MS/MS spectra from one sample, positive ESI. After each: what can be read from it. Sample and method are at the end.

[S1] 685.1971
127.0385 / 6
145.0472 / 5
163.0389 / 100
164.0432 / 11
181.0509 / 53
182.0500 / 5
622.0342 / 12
[2M+H]+ of C15H18O9; a weak lead is Caffeic acid hexoside, O=C(C=Cc1ccc(O)c(O)c1)OC1OC(CO)C(O)C(O)C1O or something close to it. This ion alone may not settle the call. (p = 0.57). RT 1.8 min.

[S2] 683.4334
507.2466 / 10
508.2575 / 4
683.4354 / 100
Best ion formula, uncertain: C35H64NaO11+. This ion alone may not settle the call. RT 7.6 min.

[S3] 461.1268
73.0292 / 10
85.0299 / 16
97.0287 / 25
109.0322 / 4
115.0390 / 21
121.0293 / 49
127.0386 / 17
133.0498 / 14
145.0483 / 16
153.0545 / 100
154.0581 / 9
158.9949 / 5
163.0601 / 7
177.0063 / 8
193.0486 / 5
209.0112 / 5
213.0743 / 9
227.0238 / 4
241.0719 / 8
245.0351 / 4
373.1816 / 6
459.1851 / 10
Likely formula C17H26O13 ([M+Na]+, ion C17H26NaO13+). This scan alone may not settle the call. (p = 0.92). RT 3.3 min.

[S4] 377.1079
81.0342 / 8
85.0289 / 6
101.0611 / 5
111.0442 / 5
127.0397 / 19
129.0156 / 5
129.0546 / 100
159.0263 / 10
Main product ions: 129.0546 C6H9O3+, 127.0397 C6H7O3+, 81.0342 C5H5O+. [M+H]+ of C15H20O11; a weak lead is Furaneol 4-(6-malonylglucoside), CC1=C(OC2OC(COC(=O)CC(=O)O)C(O)C(O)C2O)C(=O)C(C)O1 or something close to it. (p = 0.53). RT 2.6 min.
Ranked candidates for C15H20O11 [M+H]+: Furaneol 4-(6-malonylglucoside), CC1=C(OC2OC(COC(=O)CC(=O)O)C(O)C(O)C2O)C(=O)C(C)O1, p=0.53 | CC1=C(OC2OC(COC(=O)CC(=O)O)C(O)C(O)C2O)OC(C)C1=O, p=0.05 | something else, p=0.42

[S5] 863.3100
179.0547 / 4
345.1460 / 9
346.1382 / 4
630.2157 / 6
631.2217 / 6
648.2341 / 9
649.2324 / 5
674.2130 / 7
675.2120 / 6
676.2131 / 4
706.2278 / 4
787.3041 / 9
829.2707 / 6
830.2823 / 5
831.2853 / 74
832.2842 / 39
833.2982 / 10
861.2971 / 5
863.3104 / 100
Neutral losses: CH2O to 833.2982, CH4O to 831.2853. RT 5.0 min.

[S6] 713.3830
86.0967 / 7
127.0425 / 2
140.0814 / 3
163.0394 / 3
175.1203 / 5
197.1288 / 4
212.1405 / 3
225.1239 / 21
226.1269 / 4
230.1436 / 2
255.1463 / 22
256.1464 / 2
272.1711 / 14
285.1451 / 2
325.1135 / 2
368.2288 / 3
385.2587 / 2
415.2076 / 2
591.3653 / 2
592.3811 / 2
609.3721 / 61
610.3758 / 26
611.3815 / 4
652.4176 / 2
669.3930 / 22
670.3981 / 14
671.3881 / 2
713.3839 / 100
Neutral losses: CO2 to 669.3930. Fragments with one fitting formula: 86.0967 C5H12N+. RT 3.9 min.

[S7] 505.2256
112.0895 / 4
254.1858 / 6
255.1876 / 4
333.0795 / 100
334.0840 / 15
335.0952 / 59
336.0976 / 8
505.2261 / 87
Likely formula C21H38O12 ([M+Na]+, ion C21H38NaO12+). (p = 0.71). RT 3.0 min.

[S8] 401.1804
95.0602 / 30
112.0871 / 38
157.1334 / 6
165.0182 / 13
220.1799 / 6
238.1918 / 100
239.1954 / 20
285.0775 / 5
Fragments with one fitting formula: 157.1334 C8H17N2O+, 112.0871 C5H10N3+, 95.0602 C5H7N2+. RT 3.9 min.

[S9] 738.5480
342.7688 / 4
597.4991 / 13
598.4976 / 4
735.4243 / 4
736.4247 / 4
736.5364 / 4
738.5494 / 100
Best ion formula, uncertain: C40H77NNaO9+. This ion alone may not settle the call. RT 10.2 min.

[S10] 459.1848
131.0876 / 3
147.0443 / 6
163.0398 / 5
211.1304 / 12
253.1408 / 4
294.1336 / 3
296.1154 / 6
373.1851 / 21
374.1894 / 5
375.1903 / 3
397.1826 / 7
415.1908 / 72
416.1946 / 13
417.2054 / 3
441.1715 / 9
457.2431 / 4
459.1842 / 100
The ion is C19H32NaO11+. This scan alone may not settle the call. RT 3.5 min.

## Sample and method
Source given for the study: food metagenome
Mass spectrometer: maXis
This injection: method: C18 reversed-phase UHPLC, maXis Impact, positive mode; material: tomato; extract: ethanol
Title: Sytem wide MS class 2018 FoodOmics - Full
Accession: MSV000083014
